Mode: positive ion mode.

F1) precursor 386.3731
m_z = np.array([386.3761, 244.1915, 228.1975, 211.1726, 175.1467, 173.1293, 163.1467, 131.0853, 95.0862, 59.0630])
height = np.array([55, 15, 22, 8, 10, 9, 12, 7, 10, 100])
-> By mass alone: 131.0853 C10H11+, 95.0862 C7H11+. Eluted at 200 s.

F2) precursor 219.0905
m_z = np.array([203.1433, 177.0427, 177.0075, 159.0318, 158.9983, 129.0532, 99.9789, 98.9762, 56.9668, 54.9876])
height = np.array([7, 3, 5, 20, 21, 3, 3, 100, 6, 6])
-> Reads as metal adduct ion. Eluted at 187 s.

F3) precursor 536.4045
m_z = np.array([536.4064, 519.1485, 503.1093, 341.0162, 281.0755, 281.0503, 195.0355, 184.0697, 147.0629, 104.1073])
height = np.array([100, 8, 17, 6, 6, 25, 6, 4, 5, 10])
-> Best ion formula, uncertain: C28H59NO6P+. This scan alone may not settle the call. Eluted at 181 s.

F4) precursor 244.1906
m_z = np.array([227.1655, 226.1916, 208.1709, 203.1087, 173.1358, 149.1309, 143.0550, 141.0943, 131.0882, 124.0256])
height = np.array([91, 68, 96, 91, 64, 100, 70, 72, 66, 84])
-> Losses from the precursor: NH3 to 227.1655, 2 H2O to 208.1709. Eluted at 187 s.

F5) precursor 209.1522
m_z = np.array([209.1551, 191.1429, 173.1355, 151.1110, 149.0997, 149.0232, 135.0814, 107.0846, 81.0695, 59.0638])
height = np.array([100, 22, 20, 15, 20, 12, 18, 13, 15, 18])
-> Best ion formula, uncertain: C13H21O2+. Eluted at 190 s.

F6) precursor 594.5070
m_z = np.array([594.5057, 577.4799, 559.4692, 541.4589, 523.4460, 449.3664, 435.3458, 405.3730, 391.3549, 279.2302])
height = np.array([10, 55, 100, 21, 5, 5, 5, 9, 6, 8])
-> Best ion formula, uncertain: C36H68NO5+. This ion alone may not settle the call. Eluted at 189 s.

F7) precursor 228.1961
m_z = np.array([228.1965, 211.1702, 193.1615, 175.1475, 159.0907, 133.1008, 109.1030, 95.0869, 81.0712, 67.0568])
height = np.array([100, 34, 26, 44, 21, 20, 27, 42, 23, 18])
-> Composition C13H26NO2+; not identified further. This scan alone may not settle the call. Eluted at 205 s.

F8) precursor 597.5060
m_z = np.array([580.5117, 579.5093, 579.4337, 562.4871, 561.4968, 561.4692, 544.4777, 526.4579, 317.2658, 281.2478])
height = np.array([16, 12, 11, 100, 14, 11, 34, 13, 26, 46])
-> Best ion formula, uncertain: C36H69O6+. This scan alone may not settle the call. Eluted at 178 s.

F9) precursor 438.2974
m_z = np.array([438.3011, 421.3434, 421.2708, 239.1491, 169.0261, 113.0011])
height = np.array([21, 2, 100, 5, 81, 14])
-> Best ion formula, uncertain: C21H45NO6P+. The call may need more than this one scan. Eluted at 201 s.
Peak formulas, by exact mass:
- m/z 113.0011 CH6O4P+
- m/z 169.0261 C4H10O5P+
- m/z 421.2708 C21H42O6P+ (NH3 lost)
- m/z 438.3011 C21H45NO6P+ precursor

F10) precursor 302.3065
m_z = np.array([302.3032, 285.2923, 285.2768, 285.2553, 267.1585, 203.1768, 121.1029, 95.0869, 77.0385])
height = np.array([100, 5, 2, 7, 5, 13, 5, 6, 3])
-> By mass alone: 95.0869 C7H11+, 77.0385 C6H5+. Eluted at 197 s.

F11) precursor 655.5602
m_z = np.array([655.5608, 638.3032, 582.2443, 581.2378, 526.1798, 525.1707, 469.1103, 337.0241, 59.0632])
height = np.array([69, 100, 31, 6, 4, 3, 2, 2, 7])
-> Composition C38H75N2O6+; not identified further. This ion alone may not settle the call. Much of the strong signal is not assigned to this ion. Eluted at 179 s.

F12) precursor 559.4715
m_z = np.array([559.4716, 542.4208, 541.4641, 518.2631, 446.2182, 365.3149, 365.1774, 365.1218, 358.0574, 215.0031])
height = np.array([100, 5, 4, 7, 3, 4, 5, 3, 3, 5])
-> Losses from the precursor: H2O to 541.4641. Eluted at 194 s.

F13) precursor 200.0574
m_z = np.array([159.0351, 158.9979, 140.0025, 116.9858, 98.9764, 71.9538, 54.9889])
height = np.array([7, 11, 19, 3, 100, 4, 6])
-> Probably not a sample metabolite as such: calcium adduct ion, CaC7H14NO3+. Eluted at 190 s.

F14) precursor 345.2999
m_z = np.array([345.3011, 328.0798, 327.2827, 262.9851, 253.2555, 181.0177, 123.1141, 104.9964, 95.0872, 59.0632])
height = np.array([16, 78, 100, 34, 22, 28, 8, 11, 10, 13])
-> Best ion formula, uncertain: C20H41O4+. Much of the strong signal is not assigned to this ion. Eluted at 192 s.

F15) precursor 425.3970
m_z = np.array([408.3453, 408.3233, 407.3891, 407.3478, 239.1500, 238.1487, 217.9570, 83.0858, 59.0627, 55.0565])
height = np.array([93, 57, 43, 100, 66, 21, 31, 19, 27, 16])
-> Losses from the precursor: H2O to 407.3891. By mass alone: 83.0858 C6H11+. Eluted at 185 s.

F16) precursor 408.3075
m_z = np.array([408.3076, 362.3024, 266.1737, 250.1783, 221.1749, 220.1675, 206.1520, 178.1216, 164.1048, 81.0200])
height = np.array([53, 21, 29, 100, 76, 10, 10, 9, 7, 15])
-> Best ion formula, uncertain: C22H43NNaO4+. This ion alone may not settle the call. Eluted at 203 s.
Peak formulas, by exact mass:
- m/z 164.1048 C8H15NNaO+
- m/z 178.1216 C9H17NNaO+
- m/z 206.1520 C11H21NNaO+
- m/z 220.1675 C12H23NNaO+
- m/z 221.1749 C11H25O4+
- m/z 250.1783 C13H25NNaO2+
- m/z 266.1737 C13H25NNaO3+
- m/z 362.3024 C21H41NNaO2+ (CH2O2 lost)
- m/z 408.3076 C22H43NNaO4+ precursor

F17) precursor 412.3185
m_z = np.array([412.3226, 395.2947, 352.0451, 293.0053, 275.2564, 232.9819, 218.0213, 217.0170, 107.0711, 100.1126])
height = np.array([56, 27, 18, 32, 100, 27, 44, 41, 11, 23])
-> Losses from the precursor: NH3 to 395.2947. By mass alone: 107.0711 C4H11O3+, 100.1126 C6H14N+. Eluted at 192 s.

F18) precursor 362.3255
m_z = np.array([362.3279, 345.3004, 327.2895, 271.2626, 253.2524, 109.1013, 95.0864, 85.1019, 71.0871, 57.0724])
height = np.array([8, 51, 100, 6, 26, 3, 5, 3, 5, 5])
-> Probably MG 17:0, C20H40O4, as [M+NH4]+. Eluted at 195 s.
Peak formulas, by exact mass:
- m/z 95.0864 C7H11+
- m/z 253.2524 C17H33O+
- m/z 271.2626 C17H35O2+ (C3H9NO2 lost)
- m/z 327.2895 C20H39O3+ (H2O + NH3 lost)
- m/z 345.3004 C20H41O4+ (NH3 lost)
- m/z 362.3279 C20H44NO4+ precursor

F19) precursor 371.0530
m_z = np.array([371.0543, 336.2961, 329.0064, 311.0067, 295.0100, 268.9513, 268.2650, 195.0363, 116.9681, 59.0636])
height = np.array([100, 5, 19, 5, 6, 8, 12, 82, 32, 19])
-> Reads as metal adduct ion. This scan alone may not settle the call. Eluted at 177 s.

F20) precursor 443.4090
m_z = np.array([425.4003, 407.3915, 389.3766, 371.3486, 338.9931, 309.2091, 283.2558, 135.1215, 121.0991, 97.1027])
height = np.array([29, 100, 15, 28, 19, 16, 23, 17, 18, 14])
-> Composition C27H55O4+; not identified further. Eluted at 186 s.

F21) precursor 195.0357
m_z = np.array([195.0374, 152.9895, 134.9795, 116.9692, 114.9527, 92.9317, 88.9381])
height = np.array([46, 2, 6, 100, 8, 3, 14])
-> Reads as inorganic or metal-containing ion. Eluted at 194 s.

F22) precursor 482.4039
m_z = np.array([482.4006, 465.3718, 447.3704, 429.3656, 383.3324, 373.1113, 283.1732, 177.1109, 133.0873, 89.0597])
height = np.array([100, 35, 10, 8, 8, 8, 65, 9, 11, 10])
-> Losses from the precursor: H2O + NH3 to 447.3704. By mass alone: 89.0597 C4H9O2+. Commonly read as 89.0597 (polyethylene glycol unit), though other structures fit. Eluted at 193 s.

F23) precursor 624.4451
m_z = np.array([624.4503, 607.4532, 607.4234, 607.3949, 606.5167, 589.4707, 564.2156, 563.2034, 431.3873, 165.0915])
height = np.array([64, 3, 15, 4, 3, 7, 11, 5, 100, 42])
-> Ion C35H62NO8+, likely [M+NH4]+ of C35H58O8; structure open. Likely class: Prenol lipids. This scan alone may not settle the call. Eluted at 196 s.
Peak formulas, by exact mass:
- m/z 165.0915 C10H13O2+
- m/z 431.3873 C29H51O2+
- m/z 607.4234 C35H59O8+ (NH3 lost)
- m/z 624.4503 C35H62NO8+ precursor
Ranked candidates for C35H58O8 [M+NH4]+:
- Cc1c(C)c2c(c(C)c1OC1OC(C(=O)O)C(O)C(O)C1O)CCC(C)(CCCC(C)CCCC(C)CCCC(C)C)O2 (in silico) (0.19)
- other (0.81)

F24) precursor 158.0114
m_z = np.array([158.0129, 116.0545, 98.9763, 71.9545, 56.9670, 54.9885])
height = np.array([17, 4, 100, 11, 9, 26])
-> Reads as inorganic or metal-containing ion. Eluted at 177 s.

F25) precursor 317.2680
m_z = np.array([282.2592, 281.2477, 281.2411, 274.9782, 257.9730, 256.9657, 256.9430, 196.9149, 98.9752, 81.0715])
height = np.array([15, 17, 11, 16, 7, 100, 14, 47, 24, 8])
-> Ion C18H37O4+, likely [M+H]+ of C18H36O4; structure open. Much of the strong signal is not assigned to this ion. Eluted at 177 s.

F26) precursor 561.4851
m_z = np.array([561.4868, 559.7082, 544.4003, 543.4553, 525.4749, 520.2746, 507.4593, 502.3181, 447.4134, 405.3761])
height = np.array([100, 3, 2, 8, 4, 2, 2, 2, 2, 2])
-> Unassigned. Eluted at 181 s.

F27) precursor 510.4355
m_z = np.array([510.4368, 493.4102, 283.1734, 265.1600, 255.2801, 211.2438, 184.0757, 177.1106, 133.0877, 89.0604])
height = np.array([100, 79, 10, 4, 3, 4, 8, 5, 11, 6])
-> Best ion formula, uncertain: C27H60NO7+. The call may need more than this one scan. Eluted at 188 s.
Peak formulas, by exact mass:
- m/z 211.2438 C15H31+
- m/z 493.4102 C27H57O7+ (NH3 lost)
- m/z 510.4368 C27H60NO7+ precursor
Ranked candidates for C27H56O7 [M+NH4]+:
- CCCCCCCCCCCCCCCOCCOCCOCCOCCOCCOCCO (0.23)
- other (0.77)

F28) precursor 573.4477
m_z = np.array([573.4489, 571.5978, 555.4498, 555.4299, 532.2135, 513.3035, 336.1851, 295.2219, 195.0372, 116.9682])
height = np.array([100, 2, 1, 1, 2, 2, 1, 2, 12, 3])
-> Best ion formula, uncertain: C34H62NaO5+. This ion alone may not settle the call. Eluted at 196 s.

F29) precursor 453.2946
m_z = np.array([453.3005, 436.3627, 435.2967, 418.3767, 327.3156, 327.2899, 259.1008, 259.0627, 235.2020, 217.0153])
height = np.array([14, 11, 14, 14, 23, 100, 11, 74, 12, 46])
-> Best ion formula, uncertain: C22H46O7P+. This scan alone may not settle the call. Eluted at 201 s.

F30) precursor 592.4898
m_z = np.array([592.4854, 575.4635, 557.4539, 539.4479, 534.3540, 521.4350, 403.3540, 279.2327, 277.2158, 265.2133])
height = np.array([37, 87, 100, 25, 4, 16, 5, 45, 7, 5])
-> Best ion formula, uncertain: C36H66NO5+. This scan alone may not settle the call. Eluted at 191 s.

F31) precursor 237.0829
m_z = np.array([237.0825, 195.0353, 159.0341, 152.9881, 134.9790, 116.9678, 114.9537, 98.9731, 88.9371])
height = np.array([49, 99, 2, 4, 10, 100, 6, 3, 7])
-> Probably not a sample metabolite as such: calcium adduct ion, CaC8H21O3S+. Eluted at 182 s.

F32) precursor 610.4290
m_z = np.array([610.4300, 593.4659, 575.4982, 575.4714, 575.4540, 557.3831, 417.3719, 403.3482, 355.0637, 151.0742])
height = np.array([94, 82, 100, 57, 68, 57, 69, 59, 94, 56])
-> Composition C34H60NO8+; not identified further. This scan alone may not settle the call. Eluted at 189 s.

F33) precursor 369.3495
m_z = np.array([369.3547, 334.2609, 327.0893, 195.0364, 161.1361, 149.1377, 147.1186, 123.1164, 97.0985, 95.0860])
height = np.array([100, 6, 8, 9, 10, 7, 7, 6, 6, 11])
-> Best ion formula, uncertain: C27H45+. This scan alone may not settle the call. Eluted at 182 s.

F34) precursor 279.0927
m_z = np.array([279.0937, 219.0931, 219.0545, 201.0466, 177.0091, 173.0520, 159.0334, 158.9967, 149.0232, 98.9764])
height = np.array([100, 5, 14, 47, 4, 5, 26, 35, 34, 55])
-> Composition C18H16OP+; not identified further. Much of the strong signal is not assigned to this ion. Eluted at 195 s.

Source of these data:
Organism: Homo sapiens
Clinical group: bipolar disorder (type I)
Material: fasted plasma
Method: positive mode QTOF
Dataset: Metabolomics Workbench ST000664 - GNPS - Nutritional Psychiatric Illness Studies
